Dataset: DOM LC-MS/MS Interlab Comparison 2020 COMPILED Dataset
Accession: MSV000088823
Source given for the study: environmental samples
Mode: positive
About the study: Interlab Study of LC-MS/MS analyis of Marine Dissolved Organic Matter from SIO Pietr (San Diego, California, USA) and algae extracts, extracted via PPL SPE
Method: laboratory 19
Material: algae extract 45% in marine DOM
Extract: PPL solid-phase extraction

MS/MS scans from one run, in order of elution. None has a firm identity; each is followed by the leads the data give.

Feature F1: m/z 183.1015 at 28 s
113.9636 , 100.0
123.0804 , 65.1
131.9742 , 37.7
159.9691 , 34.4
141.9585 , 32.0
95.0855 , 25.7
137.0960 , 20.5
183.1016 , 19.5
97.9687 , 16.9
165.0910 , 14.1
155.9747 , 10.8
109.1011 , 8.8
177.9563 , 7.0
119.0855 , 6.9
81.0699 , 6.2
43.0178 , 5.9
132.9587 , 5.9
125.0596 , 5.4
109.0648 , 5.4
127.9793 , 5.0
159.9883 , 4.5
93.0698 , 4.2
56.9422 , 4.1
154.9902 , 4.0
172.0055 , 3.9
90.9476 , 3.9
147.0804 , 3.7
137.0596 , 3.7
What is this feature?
Ion formula C10H15O3+; adduct and structure open. A better scan would help confirm this. Much of the strong signal is not assigned to this ion.

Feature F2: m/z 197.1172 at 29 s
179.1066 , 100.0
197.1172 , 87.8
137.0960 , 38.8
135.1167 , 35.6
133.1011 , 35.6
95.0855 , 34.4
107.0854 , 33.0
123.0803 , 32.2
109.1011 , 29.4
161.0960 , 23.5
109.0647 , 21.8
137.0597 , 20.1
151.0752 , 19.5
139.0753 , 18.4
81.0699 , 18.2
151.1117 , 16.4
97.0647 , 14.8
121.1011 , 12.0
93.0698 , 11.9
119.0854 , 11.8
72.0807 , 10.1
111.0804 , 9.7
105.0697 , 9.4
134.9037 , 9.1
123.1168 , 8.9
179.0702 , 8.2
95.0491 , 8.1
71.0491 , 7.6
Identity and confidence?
[M+H]+ of C11H16O3, probably Loliolide, CC1(C)CC(O)CC2(C)OC(=O)C=C12. Likely class: Benzofurans. Confidence 0.80.
Ranked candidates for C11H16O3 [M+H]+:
Loliolide, CC1(C)CC(O)CC2(C)OC(=O)C=C12 (0.80)
other (0.20)
Peak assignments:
197.1172 = C11H17O3+ (precursor)
179.1066 = C11H15O2+ loss of H2O
161.0960 = C11H13O+ loss of 2 H2O
151.1117 = C10H15O+ loss of CH2O2
151.0752 = C9H11O2+ loss of C2H6O
139.0753 = C8H11O2+ loss of C3H6O
137.0597 = C8H9O2+ loss of C3H8O
135.1167 = C10H15+ loss of CH2O3
133.1011 = C10H13+ loss of CH2O2 + H2O
119.0854 = C9H11+ loss of C2H6O3
111.0804 = C7H11O+ loss of C4H6O2
109.1011 = C8H13+ loss of C3H4O3
109.0647 = C7H9O+ loss of C4H8O2
107.0854 = C8H11+ loss of C3H6O3
105.0697 = C8H9+ loss of C3H8O3
97.0647 = C6H9O+
95.0855 = C7H11+
95.0491 = C6H7O+
93.0698 = C7H9+
81.0699 = C6H9+
71.0491 = C4H7O+

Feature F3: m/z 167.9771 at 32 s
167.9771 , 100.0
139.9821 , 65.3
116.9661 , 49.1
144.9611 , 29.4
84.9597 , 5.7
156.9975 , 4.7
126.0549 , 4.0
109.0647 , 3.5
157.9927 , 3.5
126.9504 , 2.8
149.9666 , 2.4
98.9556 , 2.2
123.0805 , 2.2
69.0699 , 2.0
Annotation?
Neutral losses: CO to 139.9821.

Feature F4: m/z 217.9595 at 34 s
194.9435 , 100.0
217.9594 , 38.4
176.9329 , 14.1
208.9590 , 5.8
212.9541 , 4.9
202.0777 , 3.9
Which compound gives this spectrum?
Probably not a sample metabolite as such: salt cluster ion, C4H7NO3NaK2+. Confidence 0.97.

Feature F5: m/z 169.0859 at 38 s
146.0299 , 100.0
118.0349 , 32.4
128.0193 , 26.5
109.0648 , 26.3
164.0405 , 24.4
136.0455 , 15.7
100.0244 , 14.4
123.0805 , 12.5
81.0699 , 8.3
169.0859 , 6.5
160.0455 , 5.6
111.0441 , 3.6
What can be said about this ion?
Ion formula C9H13O3+; adduct and structure open. A better scan would help confirm this. Much of the strong signal is not assigned to this ion.

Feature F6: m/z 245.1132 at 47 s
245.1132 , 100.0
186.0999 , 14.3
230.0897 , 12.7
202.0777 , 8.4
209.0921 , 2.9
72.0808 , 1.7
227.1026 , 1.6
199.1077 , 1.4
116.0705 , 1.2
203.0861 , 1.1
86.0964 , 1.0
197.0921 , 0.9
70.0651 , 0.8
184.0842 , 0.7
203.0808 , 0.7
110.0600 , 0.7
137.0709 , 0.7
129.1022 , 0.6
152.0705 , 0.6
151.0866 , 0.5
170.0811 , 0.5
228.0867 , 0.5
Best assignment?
Tentatively palythine, COC1C(=N)CC(O)(CO)CC1=NCC(=O)O (C10H16N2O5, [M+H]+). Likely class: Carboxylic acids and derivatives. Confidence 0.66.
Ranked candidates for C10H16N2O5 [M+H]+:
palythine, COC1C(=N)CC(O)(CO)CC1=NCC(=O)O (0.66)
other (0.34)
Peak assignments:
245.1132 = C10H17N2O5+ (precursor)
230.0897 = C9H14N2O5+•
227.1026 = C10H15N2O4+ loss of H2O
209.0921 = C10H13N2O3+ loss of 2 H2O
199.1077 = C9H15N2O3+ loss of CH2O2
197.0921 = C9H13N2O3+ loss of CH4O2
152.0705 = C8H10NO2+ loss of C2H7NO3
137.0709 = C7H9N2O+
129.1022 = C6H13N2O+
116.0705 = C5H10NO2+
110.0600 = C6H8NO+
86.0964 = C5H12N+
72.0808 = C4H10N+
70.0651 = C4H8N+

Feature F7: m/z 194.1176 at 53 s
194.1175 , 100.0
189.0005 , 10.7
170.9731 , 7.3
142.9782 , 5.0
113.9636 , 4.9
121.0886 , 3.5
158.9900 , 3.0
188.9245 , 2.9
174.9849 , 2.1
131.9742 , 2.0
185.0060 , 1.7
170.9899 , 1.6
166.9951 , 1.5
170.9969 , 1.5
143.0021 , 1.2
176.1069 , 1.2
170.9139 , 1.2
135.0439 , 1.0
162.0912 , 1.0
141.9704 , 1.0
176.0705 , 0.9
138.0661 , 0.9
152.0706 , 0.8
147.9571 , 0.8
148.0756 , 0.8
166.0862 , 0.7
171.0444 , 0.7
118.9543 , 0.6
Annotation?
Best ion formula, uncertain: C11H16NO2+.

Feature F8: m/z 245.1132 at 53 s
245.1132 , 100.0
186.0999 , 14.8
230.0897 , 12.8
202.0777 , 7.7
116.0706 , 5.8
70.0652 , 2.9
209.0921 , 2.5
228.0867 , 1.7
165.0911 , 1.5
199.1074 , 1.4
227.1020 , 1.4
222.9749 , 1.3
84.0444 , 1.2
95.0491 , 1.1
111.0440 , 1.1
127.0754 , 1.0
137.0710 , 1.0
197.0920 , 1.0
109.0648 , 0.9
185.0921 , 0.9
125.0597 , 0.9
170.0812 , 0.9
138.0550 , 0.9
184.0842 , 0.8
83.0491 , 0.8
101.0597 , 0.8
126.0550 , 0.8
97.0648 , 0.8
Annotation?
Tentatively palythine, COC1C(=N)CC(O)(CO)CC1=NCC(=O)O (C10H16N2O5, [M+H]+). Confidence 0.66.
Ranked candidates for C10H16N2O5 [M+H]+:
palythine, COC1C(=N)CC(O)(CO)CC1=NCC(=O)O (0.66)
other (0.34)
Peak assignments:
245.1132 = C10H17N2O5+ (precursor)
230.0897 = C9H14N2O5+•
228.0867 = C10H14NO5+ loss of NH3
227.1020 = C10H15N2O4+ loss of H2O
209.0921 = C10H13N2O3+ loss of 2 H2O
199.1074 = C9H15N2O3+ loss of CH2O2
197.0920 = C9H13N2O3+ loss of CH4O2
185.0921 = C8H13N2O3+ loss of C2H4O2
170.0812 = C8H12NO3+ loss of C2H5NO2
138.0550 = C7H8NO2+
137.0710 = C7H9N2O+
127.0754 = C7H11O2+
126.0550 = C6H8NO2+
125.0597 = C7H9O2+
116.0706 = C5H10NO2+
111.0440 = C6H7O2+
109.0648 = C7H9O+
101.0597 = C5H9O2+
97.0648 = C6H9O+
95.0491 = C6H7O+
84.0444 = C4H6NO+
83.0491 = C5H7O+
70.0652 = C4H8N+

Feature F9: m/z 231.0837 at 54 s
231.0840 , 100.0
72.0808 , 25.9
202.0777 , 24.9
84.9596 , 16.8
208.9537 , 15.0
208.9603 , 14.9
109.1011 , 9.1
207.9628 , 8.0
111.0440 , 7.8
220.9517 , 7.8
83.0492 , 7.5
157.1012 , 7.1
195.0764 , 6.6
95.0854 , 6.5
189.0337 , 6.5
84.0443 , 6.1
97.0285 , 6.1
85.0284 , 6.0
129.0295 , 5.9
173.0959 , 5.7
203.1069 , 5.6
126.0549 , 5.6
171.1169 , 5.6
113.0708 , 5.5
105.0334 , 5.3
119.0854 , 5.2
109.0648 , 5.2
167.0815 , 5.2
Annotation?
Best ion formula, uncertain: C8H16NaO6+. A better scan would help confirm this.

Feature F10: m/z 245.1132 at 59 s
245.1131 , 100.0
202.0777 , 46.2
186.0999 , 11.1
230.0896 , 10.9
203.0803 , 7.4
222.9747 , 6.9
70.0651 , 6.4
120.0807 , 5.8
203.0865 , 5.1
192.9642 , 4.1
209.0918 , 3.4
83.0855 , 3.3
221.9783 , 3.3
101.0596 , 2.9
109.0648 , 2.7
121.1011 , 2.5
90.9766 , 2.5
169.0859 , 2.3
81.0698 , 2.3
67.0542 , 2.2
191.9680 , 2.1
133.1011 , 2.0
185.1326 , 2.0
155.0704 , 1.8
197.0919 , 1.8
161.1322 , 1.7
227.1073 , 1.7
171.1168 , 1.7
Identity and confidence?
Ion formula C10H17N2O5+; adduct and structure open.

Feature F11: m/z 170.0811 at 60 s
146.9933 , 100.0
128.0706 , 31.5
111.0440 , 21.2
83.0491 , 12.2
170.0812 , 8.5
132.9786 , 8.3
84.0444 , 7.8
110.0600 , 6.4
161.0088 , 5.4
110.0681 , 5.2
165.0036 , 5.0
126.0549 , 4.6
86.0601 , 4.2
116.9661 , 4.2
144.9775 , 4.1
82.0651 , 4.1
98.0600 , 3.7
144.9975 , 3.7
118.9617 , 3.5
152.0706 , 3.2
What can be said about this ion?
Ion formula C8H12NO3+; adduct and structure open.

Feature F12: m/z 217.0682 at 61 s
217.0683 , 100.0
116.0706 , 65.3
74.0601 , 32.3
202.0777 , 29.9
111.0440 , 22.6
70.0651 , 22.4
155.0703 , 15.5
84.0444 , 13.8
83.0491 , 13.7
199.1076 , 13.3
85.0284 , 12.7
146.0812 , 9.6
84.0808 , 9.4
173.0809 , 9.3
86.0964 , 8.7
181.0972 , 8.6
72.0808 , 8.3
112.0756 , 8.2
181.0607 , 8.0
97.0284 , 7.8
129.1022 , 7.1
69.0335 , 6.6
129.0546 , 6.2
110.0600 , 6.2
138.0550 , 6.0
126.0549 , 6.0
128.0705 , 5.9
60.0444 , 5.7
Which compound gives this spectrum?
By mass alone: 138.0550 C7H8NO2+, 126.0549 C6H8NO2+, 112.0756 C6H10NO+, 110.0600 C6H8NO+, 84.0444 C4H6NO+, 74.0601 C3H8NO+, 70.0651 C4H8N+, 60.0444 C2H6NO+.

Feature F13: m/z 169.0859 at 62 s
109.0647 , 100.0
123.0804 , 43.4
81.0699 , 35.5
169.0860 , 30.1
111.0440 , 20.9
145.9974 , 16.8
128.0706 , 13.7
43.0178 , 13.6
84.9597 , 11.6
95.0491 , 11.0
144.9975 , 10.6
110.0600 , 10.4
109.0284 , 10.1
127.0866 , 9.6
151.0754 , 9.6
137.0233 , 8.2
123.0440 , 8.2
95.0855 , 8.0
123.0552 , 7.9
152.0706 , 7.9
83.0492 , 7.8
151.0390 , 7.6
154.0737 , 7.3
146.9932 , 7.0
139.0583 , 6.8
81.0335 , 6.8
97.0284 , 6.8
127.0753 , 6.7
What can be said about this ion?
C9H13O3+; most likely C9H12O3 as [M+H]+. No structure assigned. Confidence 0.84.
Peak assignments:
169.0860 = C9H13O3+ (precursor)
151.0754 = C9H11O2+ loss of H2O
127.0753 = C7H11O2+ loss of C2H2O
123.0440 = C7H7O2+ loss of C2H6O
111.0440 = C6H7O2+ loss of C3H6O
109.0647 = C7H9O+ loss of C2H4O2
109.0284 = C6H5O2+ loss of C3H8O
97.0284 = C5H5O2+ loss of C4H8O
95.0855 = C7H11+ loss of C2H2O3
95.0491 = C6H7O+ loss of C3H6O2
83.0492 = C5H7O+ loss of C4H6O2
81.0699 = C6H9+ loss of C3H4O3
81.0335 = C5H5O+ loss of C4H8O2
43.0178 = C2H3O+

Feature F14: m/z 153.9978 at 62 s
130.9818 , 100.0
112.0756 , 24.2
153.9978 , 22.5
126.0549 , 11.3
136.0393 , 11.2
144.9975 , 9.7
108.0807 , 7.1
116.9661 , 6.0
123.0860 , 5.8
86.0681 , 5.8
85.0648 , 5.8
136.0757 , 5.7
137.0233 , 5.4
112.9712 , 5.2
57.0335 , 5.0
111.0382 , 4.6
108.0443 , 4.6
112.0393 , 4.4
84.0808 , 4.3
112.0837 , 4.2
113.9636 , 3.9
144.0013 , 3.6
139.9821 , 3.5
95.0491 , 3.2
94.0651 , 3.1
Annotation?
Likely inorganic or metal-containing ion. A better scan would help confirm this. Confidence 0.78.

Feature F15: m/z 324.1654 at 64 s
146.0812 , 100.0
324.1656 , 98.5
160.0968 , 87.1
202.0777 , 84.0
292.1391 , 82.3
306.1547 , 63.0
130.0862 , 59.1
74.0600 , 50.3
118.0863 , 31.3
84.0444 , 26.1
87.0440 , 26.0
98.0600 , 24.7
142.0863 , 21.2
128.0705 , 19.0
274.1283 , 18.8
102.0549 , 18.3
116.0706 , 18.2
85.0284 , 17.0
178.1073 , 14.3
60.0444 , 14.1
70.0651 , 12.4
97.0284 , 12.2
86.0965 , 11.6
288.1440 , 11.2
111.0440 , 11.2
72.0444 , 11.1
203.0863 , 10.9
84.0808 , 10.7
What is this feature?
C13H26NO8+; most likely C13H25NO8 as [M+H]+. No structure assigned. Confidence 0.89.
Peak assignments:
324.1656 = C13H26NO8+ (precursor)
306.1547 = C13H24NO7+ loss of H2O
292.1391 = C12H22NO7+ loss of CH4O
288.1440 = C13H22NO6+ loss of 2 H2O
274.1283 = C12H20NO6+ loss of CH6O2
178.1073 = C7H16NO4+
160.0968 = C7H14NO3+
146.0812 = C6H12NO3+
142.0863 = C7H12NO2+
130.0862 = C6H12NO2+
128.0705 = C6H10NO2+
118.0863 = C5H12NO2+
116.0706 = C5H10NO2+
111.0440 = C6H7O2+
102.0549 = C4H8NO2+
98.0600 = C5H8NO+
97.0284 = C5H5O2+
87.0440 = C4H7O2+
86.0965 = C5H12N+
85.0284 = C4H5O2+
84.0808 = C5H10N+
84.0444 = C4H6NO+
74.0600 = C3H8NO+
72.0444 = C3H6NO+
70.0651 = C4H8N+
60.0444 = C2H6NO+

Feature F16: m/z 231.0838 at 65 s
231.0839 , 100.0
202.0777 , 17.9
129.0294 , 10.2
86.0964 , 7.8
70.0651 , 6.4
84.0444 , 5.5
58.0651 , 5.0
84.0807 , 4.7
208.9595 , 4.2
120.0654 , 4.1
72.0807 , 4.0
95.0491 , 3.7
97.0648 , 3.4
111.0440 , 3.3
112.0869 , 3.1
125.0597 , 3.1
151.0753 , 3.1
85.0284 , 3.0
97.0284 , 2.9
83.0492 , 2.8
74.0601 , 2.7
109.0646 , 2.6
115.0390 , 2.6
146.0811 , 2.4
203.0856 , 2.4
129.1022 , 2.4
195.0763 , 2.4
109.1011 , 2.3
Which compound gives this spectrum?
By mass alone: 120.0654 C4H10NO3+, 112.0869 C5H10N3+, 95.0491 C6H7O+, 84.0807 C5H10N+, 84.0444 C4H6NO+, 74.0601 C3H8NO+, 72.0807 C4H10N+, 70.0651 C4H8N+, 58.0651 C3H8N+.

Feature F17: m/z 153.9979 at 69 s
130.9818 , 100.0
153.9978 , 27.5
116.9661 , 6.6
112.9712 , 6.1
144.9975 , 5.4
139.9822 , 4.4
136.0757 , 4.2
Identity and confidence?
Likely inorganic or metal-containing ion. Confidence 0.80.

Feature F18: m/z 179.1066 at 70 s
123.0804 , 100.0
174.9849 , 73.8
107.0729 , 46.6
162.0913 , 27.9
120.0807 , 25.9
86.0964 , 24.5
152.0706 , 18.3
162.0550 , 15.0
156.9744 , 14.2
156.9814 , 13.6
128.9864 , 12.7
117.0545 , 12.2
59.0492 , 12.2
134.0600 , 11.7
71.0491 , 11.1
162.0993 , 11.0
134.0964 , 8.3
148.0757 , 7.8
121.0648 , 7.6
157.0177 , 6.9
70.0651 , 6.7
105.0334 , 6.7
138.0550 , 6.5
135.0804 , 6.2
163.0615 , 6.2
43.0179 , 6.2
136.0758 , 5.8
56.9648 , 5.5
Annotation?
By mass alone: 136.0758 C8H10NO+, 135.0804 C9H11O+, 134.0964 C9H12N+, 121.0648 C8H9O+, 120.0807 C8H10N+, 86.0964 C5H12N+, 71.0491 C4H7O+, 70.0651 C4H8N+, 59.0492 C3H7O+, 43.0179 C2H3O+.

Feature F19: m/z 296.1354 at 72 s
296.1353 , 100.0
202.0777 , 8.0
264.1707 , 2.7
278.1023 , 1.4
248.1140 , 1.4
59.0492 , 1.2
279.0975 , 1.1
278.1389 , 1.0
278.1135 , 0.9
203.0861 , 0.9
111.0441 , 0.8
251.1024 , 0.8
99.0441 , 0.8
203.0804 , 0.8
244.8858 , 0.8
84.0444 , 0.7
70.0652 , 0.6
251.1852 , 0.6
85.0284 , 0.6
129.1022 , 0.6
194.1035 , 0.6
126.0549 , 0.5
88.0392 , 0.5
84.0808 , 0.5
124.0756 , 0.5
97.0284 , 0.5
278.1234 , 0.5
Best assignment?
By mass alone: 129.1022 C6H13N2O+, 126.0549 C6H8NO2+, 124.0756 C7H10NO+, 111.0441 C6H7O2+, 99.0441 C5H7O2+, 97.0284 C5H5O2+, 88.0392 C3H6NO2+, 85.0284 C4H5O2+, 84.0808 C5H10N+, 84.0444 C4H6NO+, 70.0652 C4H8N+, 59.0492 C3H7O+.
